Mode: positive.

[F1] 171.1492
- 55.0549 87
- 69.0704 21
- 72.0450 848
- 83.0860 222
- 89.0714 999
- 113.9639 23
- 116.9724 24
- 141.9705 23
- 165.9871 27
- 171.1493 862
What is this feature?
Ion C9H19N2O+, likely [M+H]+ of C9H18N2O; structure open. Confidence 0.90. RT = 44 s.
Structure candidates for C9H18N2O [M+H]+, most likely first: 3-Cyclohexyl-1,1-dimethylurea, CN(C)C(=O)NC1CCCCC1 28%; not listed 72%
Peak assignments: 55.0549 = C4H7+ (loss of C5H12N2O); 72.0450 = C3H6NO+ (loss of C6H13N); 83.0860 = C6H11+ (loss of C3H8N2O); 89.0714 = C3H9N2O+ (loss of C6H10); 171.1493 = C9H19N2O+ precursor

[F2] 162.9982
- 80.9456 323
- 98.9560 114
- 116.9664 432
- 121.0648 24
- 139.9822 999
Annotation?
Reads as inorganic or metal-containing ion. Confidence 0.80. RT = 43 s

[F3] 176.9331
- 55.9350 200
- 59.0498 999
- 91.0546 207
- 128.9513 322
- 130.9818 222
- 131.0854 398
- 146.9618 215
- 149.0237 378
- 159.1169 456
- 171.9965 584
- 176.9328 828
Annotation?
No confident formula. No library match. RT = 41 s

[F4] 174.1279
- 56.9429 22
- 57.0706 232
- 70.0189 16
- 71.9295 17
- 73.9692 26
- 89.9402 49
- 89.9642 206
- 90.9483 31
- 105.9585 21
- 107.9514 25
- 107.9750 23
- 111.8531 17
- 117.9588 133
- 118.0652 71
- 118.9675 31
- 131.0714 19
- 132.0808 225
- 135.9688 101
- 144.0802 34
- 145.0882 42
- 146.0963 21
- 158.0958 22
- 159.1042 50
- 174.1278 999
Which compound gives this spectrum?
[M+H]+ of C12H15N; best candidate, uncertain: 2,2,4-Trimethyl-1,2-dihydroquinoline, CC1=CC(C)(C)Nc2ccccc21. Confidence 0.60. RT = 43 s.
Structure candidates for C12H15N [M+H]+, most likely first: 2,2,4-Trimethyl-1,2-dihydroquinoline, CC1=CC(C)(C)Nc2ccccc21 60%; 3-tert-butyl-1H-indole, CC(C)(C)c1c[nH]c2ccccc12 6%; 2-tert-butyl-3H-indole, CC(C)(C)C1=Nc2ccccc2C1 4%; not listed 30%
Peak assignments: 57.0706 = C4H9+ (loss of C8H7N); 118.0652 = C8H8N+ (loss of C4H8); 132.0808 = C9H10N+ (loss of C3H6); 144.0802 = C10H10N+ (loss of C2H6); 145.0882 = C10H11N+•; 146.0963 = C10H12N+ (loss of C2H4); 159.1042 = C11H13N+•; 174.1278 = C12H16N+ precursor

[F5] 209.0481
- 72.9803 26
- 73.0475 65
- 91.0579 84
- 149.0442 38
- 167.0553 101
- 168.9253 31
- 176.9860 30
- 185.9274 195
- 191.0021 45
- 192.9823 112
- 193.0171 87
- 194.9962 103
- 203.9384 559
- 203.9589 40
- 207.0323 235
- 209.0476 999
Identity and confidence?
Reads as inorganic or metal-containing ion. A better scan would help confirm this. Confidence 0.78. RT = 40 s

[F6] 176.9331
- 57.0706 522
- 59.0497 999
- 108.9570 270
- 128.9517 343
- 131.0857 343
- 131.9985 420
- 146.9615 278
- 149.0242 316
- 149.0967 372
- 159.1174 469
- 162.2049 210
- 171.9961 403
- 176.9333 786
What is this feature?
No confident formula. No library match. RT = 46 s

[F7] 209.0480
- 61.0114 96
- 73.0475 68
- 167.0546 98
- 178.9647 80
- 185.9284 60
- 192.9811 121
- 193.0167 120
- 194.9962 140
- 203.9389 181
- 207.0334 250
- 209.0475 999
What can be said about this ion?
Reads as siloxane background ion. A better scan would help confirm this. Confidence 0.93. RT = 56 s

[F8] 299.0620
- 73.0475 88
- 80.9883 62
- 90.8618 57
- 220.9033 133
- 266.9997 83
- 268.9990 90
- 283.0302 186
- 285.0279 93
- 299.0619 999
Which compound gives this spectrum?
Reads as inorganic or metal-containing ion. A better scan would help confirm this. Confidence 0.78. RT = 50 s

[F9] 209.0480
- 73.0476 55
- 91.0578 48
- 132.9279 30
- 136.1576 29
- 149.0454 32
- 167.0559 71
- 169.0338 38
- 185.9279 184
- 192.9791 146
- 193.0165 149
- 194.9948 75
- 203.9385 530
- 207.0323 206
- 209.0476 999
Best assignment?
Reads as inorganic or metal-containing ion. A better scan would help confirm this. Confidence 0.78. RT = 45 s

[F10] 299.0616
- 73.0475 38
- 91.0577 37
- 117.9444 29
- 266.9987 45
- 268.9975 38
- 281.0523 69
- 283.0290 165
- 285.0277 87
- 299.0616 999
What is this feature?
Reads as metal adduct ion. Confidence 0.52. RT = 45 s

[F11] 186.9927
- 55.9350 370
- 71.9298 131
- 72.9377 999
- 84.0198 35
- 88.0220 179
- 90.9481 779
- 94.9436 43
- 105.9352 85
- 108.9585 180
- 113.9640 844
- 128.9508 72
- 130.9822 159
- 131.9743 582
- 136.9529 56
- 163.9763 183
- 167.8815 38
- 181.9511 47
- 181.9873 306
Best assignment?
Reads as inorganic or metal-containing ion. Confidence 0.80. RT = 42 s

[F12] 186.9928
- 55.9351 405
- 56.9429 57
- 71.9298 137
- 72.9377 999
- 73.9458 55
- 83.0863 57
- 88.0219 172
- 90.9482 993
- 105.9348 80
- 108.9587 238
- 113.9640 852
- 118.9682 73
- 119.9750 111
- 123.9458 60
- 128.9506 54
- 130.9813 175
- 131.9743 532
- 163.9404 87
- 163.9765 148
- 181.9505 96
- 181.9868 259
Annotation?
Reads as inorganic or metal-containing ion. Confidence 0.80. RT = 48 s

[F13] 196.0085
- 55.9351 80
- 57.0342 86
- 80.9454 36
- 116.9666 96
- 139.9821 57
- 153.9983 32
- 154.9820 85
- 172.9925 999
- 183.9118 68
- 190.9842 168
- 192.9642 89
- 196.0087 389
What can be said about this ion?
Reads as inorganic or metal-containing ion. Confidence 0.80. RT = 44 s

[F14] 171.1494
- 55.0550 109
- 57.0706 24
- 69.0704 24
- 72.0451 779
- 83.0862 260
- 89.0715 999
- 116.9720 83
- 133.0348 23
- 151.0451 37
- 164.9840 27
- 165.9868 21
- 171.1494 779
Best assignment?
Ion C9H19N2O+, likely [M+H]+ of C9H18N2O; structure open. Confidence 0.89. RT = 49 s.
Structure candidates for C9H18N2O [M+H]+, most likely first: 3-Cyclohexyl-1,1-dimethylurea, CN(C)C(=O)NC1CCCCC1 28%; not listed 72%
Peak assignments: 55.0550 = C4H7+ (loss of C5H12N2O); 72.0451 = C3H6NO+ (loss of C6H13N); 83.0862 = C6H11+ (loss of C3H8N2O); 89.0715 = C3H9N2O+ (loss of C6H10); 171.1494 = C9H19N2O+ precursor

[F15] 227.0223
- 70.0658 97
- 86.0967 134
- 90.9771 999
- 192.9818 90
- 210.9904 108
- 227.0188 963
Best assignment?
Reads as inorganic or metal-containing ion. Confidence 0.80. RT = 53 s

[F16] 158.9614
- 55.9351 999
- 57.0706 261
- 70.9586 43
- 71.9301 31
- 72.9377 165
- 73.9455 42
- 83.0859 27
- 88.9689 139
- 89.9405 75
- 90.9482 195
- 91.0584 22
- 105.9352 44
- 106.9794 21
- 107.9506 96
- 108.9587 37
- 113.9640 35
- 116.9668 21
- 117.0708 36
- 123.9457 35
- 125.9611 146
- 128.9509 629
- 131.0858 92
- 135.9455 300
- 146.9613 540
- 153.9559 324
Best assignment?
Reads as inorganic or metal-containing ion. Confidence 0.80. RT = 42 s

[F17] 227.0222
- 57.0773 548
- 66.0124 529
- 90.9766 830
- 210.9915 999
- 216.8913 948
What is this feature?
Reads as inorganic or metal-containing ion. A better scan would help confirm this. Confidence 0.78. RT = 41 s

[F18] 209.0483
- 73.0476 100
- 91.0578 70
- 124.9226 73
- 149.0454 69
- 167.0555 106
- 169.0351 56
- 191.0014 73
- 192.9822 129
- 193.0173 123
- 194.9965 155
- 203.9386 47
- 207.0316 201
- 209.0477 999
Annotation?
Reads as siloxane background ion. Confidence 0.95. RT = 50 s

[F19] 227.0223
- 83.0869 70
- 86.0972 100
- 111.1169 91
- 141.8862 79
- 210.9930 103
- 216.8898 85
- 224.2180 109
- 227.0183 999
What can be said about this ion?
Reads as inorganic or metal-containing ion. A better scan would help confirm this. Confidence 0.78. RT = 47 s

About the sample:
Species: Tolypothrix tenuis SAG 94.79
Acquired on: Q Exactive HF
Material: cell pellet
Setting: shaking flask culture
Extract: 80% methanol
Project: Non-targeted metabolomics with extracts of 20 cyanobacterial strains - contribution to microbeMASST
